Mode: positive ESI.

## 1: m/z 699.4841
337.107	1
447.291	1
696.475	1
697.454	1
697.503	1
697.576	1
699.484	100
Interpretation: Best ion formula, uncertain: C40H68NaO8+. This scan alone may not settle the call. RT 8.6 min.

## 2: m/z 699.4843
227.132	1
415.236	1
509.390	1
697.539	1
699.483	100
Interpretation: Best ion formula, uncertain: C40H68NaO8+. This scan alone may not settle the call. RT 8.7 min.

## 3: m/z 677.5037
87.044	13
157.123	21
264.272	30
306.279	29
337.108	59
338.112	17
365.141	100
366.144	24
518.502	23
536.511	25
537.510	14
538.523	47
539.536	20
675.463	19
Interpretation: Best ion formula, uncertain: C40H69O8+. This ion alone may not settle the call. RT 8.7 min.

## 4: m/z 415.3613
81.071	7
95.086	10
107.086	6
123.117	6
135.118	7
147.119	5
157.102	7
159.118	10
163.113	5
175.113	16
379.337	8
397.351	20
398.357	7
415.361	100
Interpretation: C28H47O2+; most likely C28H46O2 as [M+H]+. No structure assigned. This scan alone may not settle the call. RT 8.8 min.
Possible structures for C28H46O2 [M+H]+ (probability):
- CC(C)C(C)CCC(C)C1CCC2C3C(C=O)=C4CC(O)CCC4(C)C3CCC12C, p=0.11
- 7-Ketocampesterol, CC(C)C(C)CCC(C)C1CCC2C3C(=O)C=C4CC(O)CCC4(C)C3CCC12C, p=0.06
- CC(CCCC(C)(C)C)C1CCC2C3C(=O)C=C4CC(O)CCC4(C)C3CCC12C, p=0.04
- CCC(CCCC1CCC2C3C(=O)C=C4CC(O)CCC4(C)C3CCC12C)C(C)C, p=0.04
- something else, p=0.75
Peak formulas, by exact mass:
- 415.361: C28H47O2+ (precursor)
- 379.337: C28H43+
- 175.113: C12H15O+
- 163.113: C11H15O+
- 159.118: C12H15+
- 157.102: C12H13+
- 147.119: C11H15+
- 135.118: C10H15+
- 123.117: C9H15+
- 107.086: C8H11+
- 95.086: C7H11+
- 81.071: C6H9+

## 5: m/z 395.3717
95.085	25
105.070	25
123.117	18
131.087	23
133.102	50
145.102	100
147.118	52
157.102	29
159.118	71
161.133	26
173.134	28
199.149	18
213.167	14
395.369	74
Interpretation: Best ion formula, uncertain: C29H47+. Likely class: Steroids and steroid derivatives. This scan alone may not settle the call. RT 8.9 min.
Possible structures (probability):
- Ikshusterol, CCC(CCC(C)C1CCC2C3C(O)C=C4CC(O)CCC4(C)C3CCC12C)C(C)C as [M+H-2H2O]+, p=0.15
- Stigmast-4-ene-3,6-diol, CCC(CCC(C)C1CCC2C3CC(O)C4=CC(O)CCC4(C)C3CCC12C)C(C)C as [M+H-2H2O]+, p=0.04
- CCC(CCC(C)C1CCC2C3C=CC4=CC=CCC4(C)C3CCC12C)C(C)C as [M+H]+, p=0.03
- something else, p=0.78
Peak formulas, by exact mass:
- 395.369: C29H47+ (precursor)
- 199.149: C15H19+
- 173.134: C13H17+
- 161.133: C12H17+
- 159.118: C12H15+
- 157.102: C12H13+
- 147.118: C11H15+
- 145.102: C11H13+
- 133.102: C10H13+
- 131.087: C10H11+
- 123.117: C9H15+
- 105.070: C8H9+
- 95.085: C7H11+

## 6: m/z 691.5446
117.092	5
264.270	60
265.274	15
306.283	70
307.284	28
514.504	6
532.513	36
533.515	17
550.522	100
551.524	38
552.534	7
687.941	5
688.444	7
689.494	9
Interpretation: C37H76N2O7P+; most likely C37H75N2O7P as [M+H]+. No structure assigned. RT 9.1 min.
Peak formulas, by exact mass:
- 552.534: C35H70NO3+
- 550.522: C35H68NO3+
- 514.504: C35H64NO+
- 306.283: C20H36NO+
- 264.270: C18H34N+
- 117.092: C6H13O2+

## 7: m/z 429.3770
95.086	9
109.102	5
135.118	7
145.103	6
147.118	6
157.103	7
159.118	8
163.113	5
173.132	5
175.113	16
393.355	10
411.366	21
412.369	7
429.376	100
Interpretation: Tentatively CCC(CCC(C)C1CCC2C3C(=O)C=C4CC(O)CCC4(C)C3CCC12C)C(C)C or a related isomer (C29H48O2, [M+H]+). Likely class: Steroids and steroid derivatives. RT 9.1 min.
Possible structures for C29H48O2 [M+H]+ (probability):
- CCC(CCC(C)C1CCC2C3C(=O)C=C4CC(O)CCC4(C)C3CCC12C)C(C)C, p=0.24
- 6alpha-hydroxystigmast-4-en-3-one, CCC(CCC(C)C1CCC2C3CC(O)C4=CC(=O)CCC4(C)C3CCC12C)C(C)C, p=0.10
- CCC(CCC(C)C1CCC2C3C(C=O)=C4CC(O)CCC4(C)C3CCC12C)C(C)C, p=0.05
- something else, p=0.61
Peak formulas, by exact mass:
- 429.376: C29H49O2+ (precursor)
- 411.366: C29H47O+
- 393.355: C29H45+
- 175.113: C12H15O+
- 173.132: C13H17+
- 163.113: C11H15O+
- 159.118: C12H15+
- 157.103: C12H13+
- 147.118: C11H15+
- 145.103: C11H13+
- 135.118: C10H15+
- 109.102: C8H13+
- 95.086: C7H11+

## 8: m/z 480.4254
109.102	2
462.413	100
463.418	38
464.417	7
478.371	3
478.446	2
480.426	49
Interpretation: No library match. Tentative formulas, best first: C33H54NO+ (score 0.47, explains 75%); C30H58NOS+ (score 0.14, explains 75%). Precursor loses H2O to 462.413. RT 9.1 min.

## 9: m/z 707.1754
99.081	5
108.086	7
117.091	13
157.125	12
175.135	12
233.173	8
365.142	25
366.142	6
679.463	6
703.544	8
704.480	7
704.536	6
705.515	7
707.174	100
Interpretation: Likely siloxane background ion. This scan alone may not settle the call. RT 9.3 min.

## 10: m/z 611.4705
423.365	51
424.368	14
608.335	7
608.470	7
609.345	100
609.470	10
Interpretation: Best ion formula, uncertain: C39H63O5+. This scan alone may not settle the call. RT 9.3 min.

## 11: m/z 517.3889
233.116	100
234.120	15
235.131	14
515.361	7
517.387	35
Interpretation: C30H54NaO5+; most likely C30H54O5 as [M+Na]+. No structure assigned. This scan alone may not settle the call. RT 9.4 min.

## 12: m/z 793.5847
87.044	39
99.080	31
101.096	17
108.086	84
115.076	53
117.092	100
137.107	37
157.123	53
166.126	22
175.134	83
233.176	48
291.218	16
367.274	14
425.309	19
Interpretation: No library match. Formula: undetermined. By mass alone: 87.044 C4H7O2+. RT 9.5 min.

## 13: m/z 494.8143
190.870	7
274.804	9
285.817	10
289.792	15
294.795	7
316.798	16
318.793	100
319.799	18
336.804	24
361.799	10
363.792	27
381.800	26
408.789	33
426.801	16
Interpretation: Likely inorganic or metal-containing ion. RT 9.9 min.

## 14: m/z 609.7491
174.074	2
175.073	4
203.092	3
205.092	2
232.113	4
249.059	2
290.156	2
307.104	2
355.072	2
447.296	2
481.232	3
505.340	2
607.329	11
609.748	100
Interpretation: Likely siloxane background ion. This scan alone may not settle the call. RT 10.3 min.

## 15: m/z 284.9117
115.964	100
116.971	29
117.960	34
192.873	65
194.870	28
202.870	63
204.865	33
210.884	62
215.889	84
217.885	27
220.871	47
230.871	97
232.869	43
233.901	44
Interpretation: Likely inorganic or metal-containing ion. RT 10.4 min.

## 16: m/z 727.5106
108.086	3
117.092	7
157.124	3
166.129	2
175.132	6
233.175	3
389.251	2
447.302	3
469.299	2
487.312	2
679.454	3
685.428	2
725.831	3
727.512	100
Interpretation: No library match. Formula: undetermined. By mass alone: 157.124 C9H17O2+. RT 10.4 min.

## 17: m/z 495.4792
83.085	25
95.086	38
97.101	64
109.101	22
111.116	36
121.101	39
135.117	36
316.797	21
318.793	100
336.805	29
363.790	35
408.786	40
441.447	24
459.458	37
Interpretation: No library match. Formula: undetermined. Precursor loses 2 H2O to 459.458, 3 H2O to 441.447. By mass alone: 135.117 C10H15+, 111.116 C8H15+, 97.101 C7H13+, 83.085 C6H11+. RT 10.5 min.

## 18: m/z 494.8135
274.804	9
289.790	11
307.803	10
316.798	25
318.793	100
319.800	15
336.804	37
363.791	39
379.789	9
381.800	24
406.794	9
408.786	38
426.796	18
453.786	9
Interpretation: Likely inorganic or metal-containing ion. RT 10.5 min.

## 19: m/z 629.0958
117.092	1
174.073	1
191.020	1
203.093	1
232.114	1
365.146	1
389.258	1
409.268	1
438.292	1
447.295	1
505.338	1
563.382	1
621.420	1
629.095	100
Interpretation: Likely siloxane background ion. This scan alone may not settle the call. RT 10.6 min.

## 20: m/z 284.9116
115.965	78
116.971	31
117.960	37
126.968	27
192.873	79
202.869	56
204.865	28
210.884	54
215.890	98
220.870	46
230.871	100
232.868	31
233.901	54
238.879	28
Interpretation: Likely inorganic or metal-containing ion. RT 10.9 min.

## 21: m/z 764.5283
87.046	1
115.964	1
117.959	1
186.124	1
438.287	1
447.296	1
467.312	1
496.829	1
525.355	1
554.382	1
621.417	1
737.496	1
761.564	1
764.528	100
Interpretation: Best ion formula, uncertain: C43H75NO8P+. RT 10.9 min.
Peak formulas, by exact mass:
- 764.528: C43H75NO8P+ (precursor)
- 87.046: C4H7O2+

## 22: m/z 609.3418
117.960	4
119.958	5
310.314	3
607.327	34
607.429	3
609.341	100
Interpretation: Likely siloxane background ion. This scan alone may not settle the call. RT 11.0 min.

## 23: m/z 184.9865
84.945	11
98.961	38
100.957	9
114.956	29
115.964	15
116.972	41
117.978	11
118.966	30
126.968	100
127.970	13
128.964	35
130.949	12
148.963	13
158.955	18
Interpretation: Likely inorganic or metal-containing ion. RT 11.1 min.

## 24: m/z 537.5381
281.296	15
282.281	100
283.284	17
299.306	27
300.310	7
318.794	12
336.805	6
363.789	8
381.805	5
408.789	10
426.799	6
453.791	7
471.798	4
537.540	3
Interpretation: Tentatively N-[2-(hexadecanoylamino)ethyl]hexadecanamide, CCCCCCCCCCCCCCCC(=O)NCCNC(=O)CCCCCCCCCCCCCCC or a related isomer (C34H68N2O2, [M+H]+). Likely class: Fatty Acyls. RT 11.2 min.
Possible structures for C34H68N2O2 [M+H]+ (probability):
- N-[2-(hexadecanoylamino)ethyl]hexadecanamide, CCCCCCCCCCCCCCCC(=O)NCCNC(=O)CCCCCCCCCCCCCCC, p=0.66
- something else, p=0.34
Peak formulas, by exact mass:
- 537.540: C34H69N2O2+ (precursor)
- 299.306: C18H39N2O+
- 282.281: C18H36NO+
- 281.296: C18H37N2+

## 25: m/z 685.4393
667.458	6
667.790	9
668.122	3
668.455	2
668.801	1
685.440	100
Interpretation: Best ion formula, uncertain: C42H63NaO4P+. This ion alone may not settle the call. RT 11.2 min.

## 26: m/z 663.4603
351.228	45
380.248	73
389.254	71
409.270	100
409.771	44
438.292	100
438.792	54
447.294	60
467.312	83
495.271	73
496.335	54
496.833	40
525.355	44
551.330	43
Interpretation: Ion formula C42H64O4P+; adduct and structure open. This scan alone may not settle the call. RT 11.2 min.

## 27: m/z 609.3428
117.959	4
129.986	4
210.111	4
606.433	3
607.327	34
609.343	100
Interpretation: Best ion formula, uncertain: C34H50NaO8+. This scan alone may not settle the call. RT 11.3 min.

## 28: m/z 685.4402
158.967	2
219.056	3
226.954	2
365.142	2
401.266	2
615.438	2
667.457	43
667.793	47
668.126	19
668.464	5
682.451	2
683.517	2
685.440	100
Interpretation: Ion formula C42H63NaO4P+; adduct and structure open. This ion alone may not settle the call. Some main peaks are unassigned, so the spectrum may be mixed. RT 11.3 min.

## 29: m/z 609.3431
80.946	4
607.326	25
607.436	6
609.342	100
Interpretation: Best ion formula, uncertain: C34H50NaO8+. This scan alone may not settle the call. RT 11.3 min.

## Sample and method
Species: Homo sapiens
MS platform: maXis
Preparation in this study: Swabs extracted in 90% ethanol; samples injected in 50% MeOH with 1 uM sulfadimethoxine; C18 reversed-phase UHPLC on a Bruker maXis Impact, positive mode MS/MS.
Run details: treatment: before probiotic supplement; method: C18 RP-UHPLC, positive, Bruker maXis Impact; clinical group: pregnant; material: rectal swab
Project: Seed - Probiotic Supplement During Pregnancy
